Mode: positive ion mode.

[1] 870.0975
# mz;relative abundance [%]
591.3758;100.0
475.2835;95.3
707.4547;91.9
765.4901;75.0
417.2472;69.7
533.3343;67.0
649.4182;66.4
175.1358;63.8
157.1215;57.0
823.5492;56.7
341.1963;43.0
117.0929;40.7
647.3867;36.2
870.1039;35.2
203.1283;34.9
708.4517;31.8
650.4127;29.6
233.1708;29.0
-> No formula scored well. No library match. RT 9.8 min.

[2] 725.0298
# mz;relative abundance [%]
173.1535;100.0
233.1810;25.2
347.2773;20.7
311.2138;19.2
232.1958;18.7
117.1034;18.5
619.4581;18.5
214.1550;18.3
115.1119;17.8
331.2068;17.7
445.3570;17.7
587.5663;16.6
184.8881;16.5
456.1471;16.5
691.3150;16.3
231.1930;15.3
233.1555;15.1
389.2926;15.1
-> Low-mass fragments fit 173.1535 C10H21O2+, 115.1119 C7H15O+. No formula scored well. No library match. RT 9.9 min.

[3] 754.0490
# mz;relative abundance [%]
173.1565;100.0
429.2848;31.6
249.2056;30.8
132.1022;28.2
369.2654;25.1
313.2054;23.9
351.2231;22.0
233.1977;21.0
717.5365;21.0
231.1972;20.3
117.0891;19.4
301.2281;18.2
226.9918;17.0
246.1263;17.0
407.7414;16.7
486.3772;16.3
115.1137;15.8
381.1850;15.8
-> Low-mass fragments fit 132.1022 C6H14NO2+. No formula scored well. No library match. RT 10.0 min.

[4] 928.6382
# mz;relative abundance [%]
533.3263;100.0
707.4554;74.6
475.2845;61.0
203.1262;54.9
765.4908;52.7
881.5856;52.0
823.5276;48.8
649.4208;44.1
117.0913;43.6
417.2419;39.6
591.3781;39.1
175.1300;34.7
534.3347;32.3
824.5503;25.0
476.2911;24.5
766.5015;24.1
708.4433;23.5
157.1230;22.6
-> Low-mass fragments fit 117.0913 C6H13O2+. No formula scored well. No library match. RT 10.1 min.

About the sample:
Mass spectrometer: impact
Study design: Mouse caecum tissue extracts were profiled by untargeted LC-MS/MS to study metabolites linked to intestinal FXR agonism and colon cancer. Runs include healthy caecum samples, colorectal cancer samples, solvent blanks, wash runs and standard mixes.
Run details: material: standard mix (sulfamethazine, sulfadimethoxine); method: C18 RP-UHPLC, Bruker Maxis Impact, positive ESI; run type: standard
Dataset: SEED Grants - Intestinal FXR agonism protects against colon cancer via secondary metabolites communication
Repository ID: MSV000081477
